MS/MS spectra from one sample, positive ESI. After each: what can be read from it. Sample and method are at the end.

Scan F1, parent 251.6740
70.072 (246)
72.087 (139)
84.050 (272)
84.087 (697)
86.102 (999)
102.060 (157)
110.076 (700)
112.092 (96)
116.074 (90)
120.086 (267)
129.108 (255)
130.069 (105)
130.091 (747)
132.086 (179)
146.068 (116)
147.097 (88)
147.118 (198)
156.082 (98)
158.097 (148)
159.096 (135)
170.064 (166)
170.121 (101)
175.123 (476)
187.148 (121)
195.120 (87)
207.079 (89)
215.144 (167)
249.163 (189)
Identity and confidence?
No confident match or formula. Eluted at 2.9 min.

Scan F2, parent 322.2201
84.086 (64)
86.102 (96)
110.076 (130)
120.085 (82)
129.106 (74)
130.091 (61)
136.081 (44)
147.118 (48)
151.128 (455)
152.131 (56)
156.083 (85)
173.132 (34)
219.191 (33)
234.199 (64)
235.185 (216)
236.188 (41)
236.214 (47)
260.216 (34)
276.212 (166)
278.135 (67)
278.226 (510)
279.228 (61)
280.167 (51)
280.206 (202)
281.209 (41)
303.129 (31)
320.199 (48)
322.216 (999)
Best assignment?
Unknown. Eluted at 2.9 min.

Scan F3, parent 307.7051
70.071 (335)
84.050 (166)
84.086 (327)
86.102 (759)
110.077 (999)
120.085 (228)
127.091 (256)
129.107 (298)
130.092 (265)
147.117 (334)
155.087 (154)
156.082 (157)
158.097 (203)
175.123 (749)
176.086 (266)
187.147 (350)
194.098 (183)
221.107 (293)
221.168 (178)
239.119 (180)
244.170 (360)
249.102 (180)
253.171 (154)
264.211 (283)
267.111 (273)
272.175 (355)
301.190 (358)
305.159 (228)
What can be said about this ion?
No annotation. Eluted at 3.0 min.

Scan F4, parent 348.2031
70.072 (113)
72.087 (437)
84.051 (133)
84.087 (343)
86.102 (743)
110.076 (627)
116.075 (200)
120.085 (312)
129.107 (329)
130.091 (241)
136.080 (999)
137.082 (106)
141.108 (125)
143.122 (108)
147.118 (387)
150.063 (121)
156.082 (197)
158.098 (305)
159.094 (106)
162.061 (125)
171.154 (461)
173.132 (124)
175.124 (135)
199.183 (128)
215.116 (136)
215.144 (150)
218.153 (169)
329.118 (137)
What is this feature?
Unknown. Eluted at 3.0 min.

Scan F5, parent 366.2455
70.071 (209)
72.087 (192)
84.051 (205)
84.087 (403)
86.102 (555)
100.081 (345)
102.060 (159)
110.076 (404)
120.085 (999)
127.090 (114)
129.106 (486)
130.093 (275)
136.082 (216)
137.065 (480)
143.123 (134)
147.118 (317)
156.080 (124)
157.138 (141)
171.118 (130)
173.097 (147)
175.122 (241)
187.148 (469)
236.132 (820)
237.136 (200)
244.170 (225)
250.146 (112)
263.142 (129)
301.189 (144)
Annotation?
Unassigned. Eluted at 3.0 min.

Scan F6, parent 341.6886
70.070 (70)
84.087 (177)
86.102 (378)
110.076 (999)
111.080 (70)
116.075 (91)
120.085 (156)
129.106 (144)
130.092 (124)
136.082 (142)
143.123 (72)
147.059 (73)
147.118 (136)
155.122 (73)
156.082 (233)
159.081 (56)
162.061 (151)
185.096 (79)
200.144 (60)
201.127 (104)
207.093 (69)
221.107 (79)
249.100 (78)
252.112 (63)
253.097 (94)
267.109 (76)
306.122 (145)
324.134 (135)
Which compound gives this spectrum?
Not annotated. Eluted at 3.0 min.

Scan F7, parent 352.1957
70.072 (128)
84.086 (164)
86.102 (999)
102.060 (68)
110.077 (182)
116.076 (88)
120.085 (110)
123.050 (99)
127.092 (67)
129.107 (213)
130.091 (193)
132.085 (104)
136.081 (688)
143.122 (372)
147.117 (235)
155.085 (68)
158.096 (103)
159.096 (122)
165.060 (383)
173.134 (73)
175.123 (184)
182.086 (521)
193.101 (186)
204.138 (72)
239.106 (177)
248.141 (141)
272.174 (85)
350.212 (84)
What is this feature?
Unassigned. Eluted at 3.0 min.

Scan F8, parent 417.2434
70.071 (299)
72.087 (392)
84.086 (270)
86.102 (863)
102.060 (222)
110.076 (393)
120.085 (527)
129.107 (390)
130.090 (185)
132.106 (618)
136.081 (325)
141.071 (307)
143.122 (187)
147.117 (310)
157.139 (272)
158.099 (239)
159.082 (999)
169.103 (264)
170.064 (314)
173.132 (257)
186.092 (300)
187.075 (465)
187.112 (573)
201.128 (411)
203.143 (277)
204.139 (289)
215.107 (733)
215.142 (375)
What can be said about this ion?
Not annotated. Eluted at 3.1 min.

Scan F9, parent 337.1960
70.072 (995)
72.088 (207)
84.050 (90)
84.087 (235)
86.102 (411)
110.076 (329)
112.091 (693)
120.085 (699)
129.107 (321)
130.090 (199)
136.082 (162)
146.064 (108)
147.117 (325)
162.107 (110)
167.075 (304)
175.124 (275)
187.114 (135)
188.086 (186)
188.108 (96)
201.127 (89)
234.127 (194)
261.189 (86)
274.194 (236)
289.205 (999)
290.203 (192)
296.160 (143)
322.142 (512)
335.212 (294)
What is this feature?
Reads as calcium adduct ion (CaC14H35NO3S+). Estimated probability 0.59. Eluted at 3.1 min.

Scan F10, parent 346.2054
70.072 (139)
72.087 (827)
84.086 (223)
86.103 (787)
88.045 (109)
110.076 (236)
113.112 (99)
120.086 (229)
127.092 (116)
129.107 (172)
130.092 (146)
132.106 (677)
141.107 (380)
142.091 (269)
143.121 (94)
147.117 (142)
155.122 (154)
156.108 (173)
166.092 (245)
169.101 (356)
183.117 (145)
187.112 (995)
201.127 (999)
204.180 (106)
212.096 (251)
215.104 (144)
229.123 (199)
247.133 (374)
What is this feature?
Not annotated. Eluted at 3.1 min.

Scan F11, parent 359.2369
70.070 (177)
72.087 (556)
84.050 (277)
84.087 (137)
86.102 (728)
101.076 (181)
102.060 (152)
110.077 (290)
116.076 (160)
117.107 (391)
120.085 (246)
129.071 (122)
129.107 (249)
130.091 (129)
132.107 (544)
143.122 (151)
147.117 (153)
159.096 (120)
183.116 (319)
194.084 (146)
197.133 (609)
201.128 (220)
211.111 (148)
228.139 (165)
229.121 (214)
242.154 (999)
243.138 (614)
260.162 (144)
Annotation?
No annotation. Eluted at 3.1 min.

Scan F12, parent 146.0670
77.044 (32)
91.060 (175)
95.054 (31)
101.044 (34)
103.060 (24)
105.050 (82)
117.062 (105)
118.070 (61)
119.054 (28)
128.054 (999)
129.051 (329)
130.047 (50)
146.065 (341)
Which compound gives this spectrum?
Likely formula C6H11NOS ([M+H]+, ion C6H12NOS+). Estimated probability 0.88. Eluted at 3.2 min.
Annotated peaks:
  146.065 precursor
  128.054 C6H10NS+ (H2O lost)
  118.070 C5H12NS+ (CO lost)
  91.060 C4H11S+ (C2HNO lost)

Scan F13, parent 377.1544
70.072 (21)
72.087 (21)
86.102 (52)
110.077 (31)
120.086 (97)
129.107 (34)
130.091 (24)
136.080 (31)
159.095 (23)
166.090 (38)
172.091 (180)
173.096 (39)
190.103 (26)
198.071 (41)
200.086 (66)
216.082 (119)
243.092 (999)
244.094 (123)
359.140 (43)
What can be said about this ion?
Candidate ion formulas, none certain: C19H25N2O4S+ 0.48. Eluted at 3.2 min.

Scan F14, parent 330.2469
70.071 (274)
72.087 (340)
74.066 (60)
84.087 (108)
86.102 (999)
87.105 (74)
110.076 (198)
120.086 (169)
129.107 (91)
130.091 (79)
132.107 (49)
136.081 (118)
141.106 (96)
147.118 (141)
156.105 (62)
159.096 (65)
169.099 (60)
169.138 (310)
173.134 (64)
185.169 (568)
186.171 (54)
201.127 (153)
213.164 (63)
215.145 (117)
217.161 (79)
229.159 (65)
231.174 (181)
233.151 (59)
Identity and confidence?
Unassigned. Eluted at 3.3 min.

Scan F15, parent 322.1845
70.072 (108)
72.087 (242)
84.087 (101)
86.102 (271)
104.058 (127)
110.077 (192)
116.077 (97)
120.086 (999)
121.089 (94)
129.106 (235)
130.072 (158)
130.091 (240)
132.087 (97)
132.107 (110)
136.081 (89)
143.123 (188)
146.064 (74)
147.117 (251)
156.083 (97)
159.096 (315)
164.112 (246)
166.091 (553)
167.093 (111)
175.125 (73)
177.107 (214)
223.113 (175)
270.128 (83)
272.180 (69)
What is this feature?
No annotation. Eluted at 3.3 min.

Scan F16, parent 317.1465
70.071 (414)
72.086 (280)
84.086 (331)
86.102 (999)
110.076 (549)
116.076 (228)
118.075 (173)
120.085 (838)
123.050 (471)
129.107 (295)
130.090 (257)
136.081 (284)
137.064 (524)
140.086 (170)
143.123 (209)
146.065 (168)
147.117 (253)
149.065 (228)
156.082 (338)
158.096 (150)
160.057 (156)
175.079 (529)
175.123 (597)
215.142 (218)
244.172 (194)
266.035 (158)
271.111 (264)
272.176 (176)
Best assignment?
No confident match or formula. Eluted at 3.3 min.

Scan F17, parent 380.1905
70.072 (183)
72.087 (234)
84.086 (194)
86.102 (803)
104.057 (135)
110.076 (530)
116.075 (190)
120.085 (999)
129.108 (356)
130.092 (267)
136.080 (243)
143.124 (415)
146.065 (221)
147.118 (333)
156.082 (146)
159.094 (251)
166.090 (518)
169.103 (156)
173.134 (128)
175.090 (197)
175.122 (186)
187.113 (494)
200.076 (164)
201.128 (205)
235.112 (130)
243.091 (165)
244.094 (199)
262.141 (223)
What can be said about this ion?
Not annotated. Eluted at 3.3 min.

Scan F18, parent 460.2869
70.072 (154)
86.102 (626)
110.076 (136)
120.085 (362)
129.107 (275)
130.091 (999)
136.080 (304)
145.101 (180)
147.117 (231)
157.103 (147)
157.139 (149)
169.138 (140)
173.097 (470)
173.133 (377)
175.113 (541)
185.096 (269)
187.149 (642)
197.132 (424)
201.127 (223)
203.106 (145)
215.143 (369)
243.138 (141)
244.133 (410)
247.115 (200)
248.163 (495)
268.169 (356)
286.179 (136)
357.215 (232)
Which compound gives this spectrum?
Tentative composition C21H39N4O7+. What was isolated is the M+1 isotope of that ion. Estimated probability 0.54. Eluted at 3.3 min.

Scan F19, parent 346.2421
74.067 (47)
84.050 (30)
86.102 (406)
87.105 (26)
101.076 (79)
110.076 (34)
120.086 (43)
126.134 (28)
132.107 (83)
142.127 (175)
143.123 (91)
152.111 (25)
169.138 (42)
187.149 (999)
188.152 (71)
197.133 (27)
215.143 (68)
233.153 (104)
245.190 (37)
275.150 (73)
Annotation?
Tentative composition C21H32NO3+. This scan alone may not settle the call. Estimated probability 0.61. Eluted at 3.4 min.
Annotated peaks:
  233.153 C15H21O2+ (C6H11NO lost)
  215.143 C15H19O+ (C6H13NO2 lost)
  187.149 C14H19+ (C7H13NO3 lost)

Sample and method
Sample origin: Mus musculus
Mass spectrometer: impact
Extract: 50% methanol
Latitude and longitude as deposited: 32.84 N, 117.26 W
Time: day 10 post-infection
Treatment: uninfected control
Method: LC-MS C18 positive ESI, maXis Impact
Infection phase: post
Health: healthy
Material: feces
Tags: Chagas, fecal, Trypanosoma cruzi
